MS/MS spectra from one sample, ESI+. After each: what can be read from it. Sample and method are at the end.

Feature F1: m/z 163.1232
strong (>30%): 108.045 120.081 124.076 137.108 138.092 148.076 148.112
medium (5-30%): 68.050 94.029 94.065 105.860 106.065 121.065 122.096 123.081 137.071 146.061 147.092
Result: Ion formula C10H15N2+; adduct and structure open. A better scan would help confirm this. Much of the strong signal is not assigned to this ion. tR 79 s.

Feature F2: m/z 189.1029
strong (>30%): 120.081 [C8H10N+]
medium (5-30%): 121.085 162.102 189.102 [C11H13N2O+ precursor]
weak (<5%): 63.010 82.916 86.096 91.054 134.097 161.107 163.086 163.123 174.092
Result: Ion formula C11H13N2O+; adduct and structure open. A better scan would help confirm this. (p = 0.94). tR 80 s.

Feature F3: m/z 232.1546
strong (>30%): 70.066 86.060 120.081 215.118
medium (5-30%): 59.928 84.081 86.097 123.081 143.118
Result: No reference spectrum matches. Formula: undetermined. Mass differences fit C6H10O4 to 86.097. By mass alone: 86.097 C5H12N+, 86.060 C4H8NO+, 84.081 C5H10N+, 70.066 C4H8N+. tR 81 s.

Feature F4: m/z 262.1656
strong (>30%): 70.066 101.060 [C5H9O2+] 169.086 [C9H13O3+]
medium (5-30%): 59.050 [C3H7O+] 72.081 97.065 [C6H9O+] 109.065 [C7H9O+] 111.044 [C6H7O2+] 115.087 120.081 123.081 199.109 217.135 227.128 [C12H19O4+] 245.095 245.129
weak (<5%): 66.968
Result: Tentative composition C12H24NO5+. (p = 0.86). tR 81 s.

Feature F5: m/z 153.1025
strong (>30%): 153.103 [C8H13N2O+ precursor]
medium (5-30%): 84.081 [C5H10N+] 86.097 [C5H12N+] 136.113
weak (<5%): 67.055 [C5H7+] 72.081 [C4H10N+] 80.050 [C5H6N+] 94.065 [C6H8N+] 95.049 [C6H7O+] 108.081 [C7H10N+] 109.077 [C6H9N2+] 110.060 [C6H8NO+] 111.055 [C5H7N2O+] 111.081 [C7H11O+] 124.076 [C7H10NO+] 125.108 [C7H13N2+] 136.076 [C8H10NO+] 138.079 [C7H10N2O+•]
Result: C8H13N2O+; most likely C8H12N2O as [M+H]+. No structure assigned. (p = 0.91). tR 81 s.

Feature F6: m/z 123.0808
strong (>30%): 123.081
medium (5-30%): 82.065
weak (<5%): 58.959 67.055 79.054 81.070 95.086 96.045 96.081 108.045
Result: C8H11O+; most likely C8H10O as [M+H]+. No structure assigned. tR 82 s.

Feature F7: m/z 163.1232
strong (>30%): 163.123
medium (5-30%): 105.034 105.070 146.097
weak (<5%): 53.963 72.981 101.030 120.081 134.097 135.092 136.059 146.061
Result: Tentative composition C10H15N2+. tR 83 s.

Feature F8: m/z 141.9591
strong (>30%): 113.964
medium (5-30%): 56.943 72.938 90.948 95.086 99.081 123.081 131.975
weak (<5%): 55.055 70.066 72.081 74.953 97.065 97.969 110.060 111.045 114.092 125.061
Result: Reads as iron adduct ion (FeC3H4NO2+). (p = 0.97). tR 83 s.

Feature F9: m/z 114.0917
strong (>30%): 114.092 [C6H12NO+ precursor]
medium (5-30%): 69.070 [C5H9+] 72.081 [C4H10N+] 72.938 83.049 [C5H7O+]
weak (<5%): 55.055 [C4H7+] 57.034 [C3H5O+] 58.029 [C2H4NO+] 67.055 [C5H7+] 69.881 70.065 [C4H8N+] 71.086 [C5H11+] 86.061 [C4H8NO+] 90.948 96.081 [C6H10N+] 97.065 [C6H9O+] 97.101
Result: C6H12NO+; most likely C6H11NO as [M+H]+. No structure assigned. (p = 0.79). tR 84 s.
Candidates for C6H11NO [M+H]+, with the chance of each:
Caprolactam, OC1=NCCCCC1 (0.28)
not listed (0.72)

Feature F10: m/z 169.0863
strong (>30%): 109.065 [C7H9O+] 152.071
medium (5-30%): 81.070 [C6H9+] 107.086 [C8H11+] 110.024 110.061 110.068 111.044 [C6H7O2+] 111.081 [C7H11O+] 123.081 124.076 124.084 125.097 [C8H13O+] 127.075 [C7H11O2+] 141.103 169.086 [C9H13O3+ precursor]
weak (<5%): 70.065 152.107
Result: C9H13O3+; most likely C9H12O3 as [M+H]+. No structure assigned. (p = 0.74). tR 84 s.

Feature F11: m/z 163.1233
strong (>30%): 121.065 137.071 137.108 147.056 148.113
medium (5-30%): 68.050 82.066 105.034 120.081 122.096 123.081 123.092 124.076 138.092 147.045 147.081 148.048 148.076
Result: Ion formula C10H15N2+; adduct and structure open. Much of the strong signal is not assigned to this ion. tR 85 s.

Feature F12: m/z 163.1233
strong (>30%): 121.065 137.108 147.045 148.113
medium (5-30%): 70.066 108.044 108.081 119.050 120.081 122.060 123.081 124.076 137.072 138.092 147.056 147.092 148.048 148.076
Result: Ion formula C10H15N2+; adduct and structure open. Much of the strong signal is not assigned to this ion. tR 85 s.

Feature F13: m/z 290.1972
strong (>30%): 127.075 [C7H11O2+] 169.086
medium (5-30%): 70.066 72.081 74.097 84.081 86.097 101.060 [C5H9O2+] 109.065 [C7H9O+] 111.045 [C6H7O2+] 121.101 [C9H13+] 123.081 129.055 [C6H9O3+] 139.112 [C9H15O+] 167.107 185.118 [C10H17O3+] 227.128 [C12H19O4+] 255.123
Result: Tentative composition C14H28NO5+. (p = 0.55). tR 86 s.

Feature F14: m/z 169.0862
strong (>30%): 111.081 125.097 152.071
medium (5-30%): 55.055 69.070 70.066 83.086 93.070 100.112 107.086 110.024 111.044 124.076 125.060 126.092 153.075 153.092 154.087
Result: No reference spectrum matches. Formula: undetermined. Mass differences fit CO2 to 125.097, C3H2O3 to 83.086. By mass alone: 153.092 C9H13O2+, 125.097 C8H13O+, 125.060 C7H9O2+, 124.076 C7H10NO+, 111.081 C7H11O+, 111.044 C6H7O2+, 110.024 C5H4NO2+, 107.086 C8H11+, 93.070 C7H9+, 83.086 C6H11+, 69.070 C5H9+, 55.055 C4H7+. tR 86 s.

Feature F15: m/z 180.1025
strong (>30%): 120.081 [C8H10N+] 153.103 164.107 180.101 [C10H14NO2+ precursor]
medium (5-30%): 70.066 [C4H8N+] 80.050 [C5H6N+] 94.029 [C5H4NO+] 98.060 [C5H8NO+] 105.034 [C7H5O+] 111.969 114.091 [C6H12NO+] 121.085 122.060 [C7H8NO+] 123.081 136.077 [C8H10NO+] 153.139 163.087 164.071 [C9H10NO2+]
Result: Tentative composition C10H14NO2+. (p = 0.85). tR 87 s.

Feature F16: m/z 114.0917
strong (>30%): 57.070 [C4H9+] 60.045 [C2H6NO+]
medium (5-30%): 57.034 [C3H5O+] 69.070 [C5H9+] 70.066 [C4H8N+] 97.065 [C6H9O+]
weak (<5%): 55.055 [C4H7+] 59.050 72.045 72.081 [C4H10N+] 74.060 74.097 75.045 88.108 98.068 98.097
Result: C6H12NO+; most likely C6H11NO as [M+H]+. No structure assigned. (p = 0.79). tR 88 s.

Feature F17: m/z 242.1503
strong (>30%): 84.045 [C4H6NO+] 86.097 [C5H12N+] 197.129 [C10H17N2O2+]
medium (5-30%): 87.100 129.066 [C5H9N2O2+] 141.066 [C6H9N2O2+] 198.133
weak (<5%): 72.081 85.048 113.071 130.070 131.118 142.070 152.107 155.082 225.124 [C11H17N2O3+]
Result: Tentatively CC(C)CC1NC(=O)C(CCC(N)=O)NC1=O or a related isomer (C11H19N3O3, [M+H]+). Class: Carboxylic acids and derivatives. (p = 0.51). tR 88 s.
Candidates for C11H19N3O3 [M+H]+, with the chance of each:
CC(C)CC1NC(=O)C(CCC(N)=O)NC1=O (0.51)
CC(C)CC(NC(=O)C1CCC(=O)N1)C(N)=O (0.14)
not listed (0.35)

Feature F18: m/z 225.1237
strong (>30%): 84.045 [C4H6NO+] 86.097 [C5H12N+]
medium (5-30%): 70.066 [C4H8N+] 72.081 [C4H10N+] 87.100 127.051 [C5H7N2O2+] 127.087 [C6H11N2O+] 129.066 [C5H9N2O2+] 141.066 [C6H9N2O2+] 155.082 [C7H11N2O2+] 169.134 [C9H17N2O+] 197.129 [C10H17N2O2+] 208.145
weak (<5%): 85.048 113.106 155.045 198.133 209.131
Result: C11H17N2O3+; most likely C11H16N2O3 as [M+H]+. No structure assigned. Class: Carboxylic acids and derivatives. (p = 0.77). tR 88 s.

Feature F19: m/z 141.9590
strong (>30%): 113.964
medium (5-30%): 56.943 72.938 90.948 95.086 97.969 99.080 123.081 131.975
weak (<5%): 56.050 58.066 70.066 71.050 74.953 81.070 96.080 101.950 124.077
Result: Reads as iron adduct ion (FeC3H4NO2+). (p = 0.97). tR 89 s.

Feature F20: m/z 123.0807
strong (>30%): 123.081
weak (<5%): 67.054 [C5H7+] 79.054 [C6H7+] 95.086 [C7H11+] 95.950
Result: C8H11O+; most likely C8H10O as [M+H]+. No structure assigned. (p = 0.75). tR 90 s.
Candidates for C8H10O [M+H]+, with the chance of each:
3-(cyclopenten-1-yl)prop-2-enal, O=CC=CC1=CCCC1 (0.05)
1,3-dimethylcyclopenta-2,4-diene-1-carbaldehyde, CC1=CC(C)(C=O)C=C1 (0.05)
4,4-dimethylcyclohex-2-yn-1-one, CC1(C)C#CC(=O)CC1 (0.05)
not listed (0.85)

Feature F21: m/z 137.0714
strong (>30%): 94.065 [C6H8N+] 95.032 97.065 [C6H9O+] 124.064 [C6H8N2O+•]
medium (5-30%): 53.061 58.991 84.081 93.070 94.029 [C5H4NO+] 95.086 96.081 105.070 111.092 111.968 132.092
Result: Tentative composition C7H9N2O+. (p = 0.61). tR 90 s.

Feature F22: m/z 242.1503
strong (>30%): 86.097 [C5H12N+] 197.129 [C10H17N2O2+]
medium (5-30%): 84.045 [C4H6NO+] 129.067 [C5H9N2O2+] 141.067 [C6H9N2O2+] 225.123 [C11H17N2O3+]
weak (<5%): 113.071 131.118 153.846 198.132
Result: Tentatively CC(C)CC1NC(=O)C(CCC(N)=O)NC1=O or a related isomer (C11H19N3O3, [M+H]+). Class: Carboxylic acids and derivatives. (p = 0.51). tR 91 s.
Candidates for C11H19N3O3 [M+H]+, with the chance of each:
CC(C)CC1NC(=O)C(CCC(N)=O)NC1=O (0.51)
CC(C)CC(NC(=O)C1CCC(=O)N1)C(N)=O (0.14)
not listed (0.35)

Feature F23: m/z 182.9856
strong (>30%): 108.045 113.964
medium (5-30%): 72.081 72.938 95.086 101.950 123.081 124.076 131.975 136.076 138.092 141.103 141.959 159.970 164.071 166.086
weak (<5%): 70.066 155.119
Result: Reads as iron adduct ion (FeC5H7N2O2+). (p = 0.87). tR 91 s.

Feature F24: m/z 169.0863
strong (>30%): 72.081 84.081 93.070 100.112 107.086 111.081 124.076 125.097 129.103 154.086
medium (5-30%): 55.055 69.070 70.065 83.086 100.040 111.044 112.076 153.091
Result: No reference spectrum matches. Formula: undetermined. Mass differences fit CO2 to 125.097, C3H2O3 to 83.086. By mass alone: 125.097 C8H13O+, 124.076 C7H10NO+, 112.076 C6H10NO+, 111.081 C7H11O+, 111.044 C6H7O2+, 107.086 C8H11+, 100.040 C4H6NO2+, 93.070 C7H9+, 83.086 C6H11+, 69.070 C5H9+, 55.055 C4H7+. tR 93 s.

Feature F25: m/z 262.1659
strong (>30%): 86.060 101.060 [C5H9O2+] 109.065 [C7H9O+] 120.081 169.086 [C9H13O3+]
medium (5-30%): 70.066 72.081 97.065 [C6H9O+] 111.044 [C6H7O2+] 114.056 121.085 121.102 [C9H13+] 123.081 129.102 197.129 215.118 226.120 227.128 [C12H19O4+]
Result: Tentative composition C12H24NO5+. (p = 0.68). tR 93 s.

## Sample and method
Sample origin: Homo sapiens
Acquired on: Q Exactive
Preparation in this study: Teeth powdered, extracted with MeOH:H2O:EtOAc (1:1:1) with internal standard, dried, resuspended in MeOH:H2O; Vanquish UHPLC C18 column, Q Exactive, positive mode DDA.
Treatment: hydrogen peroxide bleaching
Material: tooth crown (enamel and dentin)
Method: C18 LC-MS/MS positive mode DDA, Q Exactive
Title: phase 3 300 human teeth samples
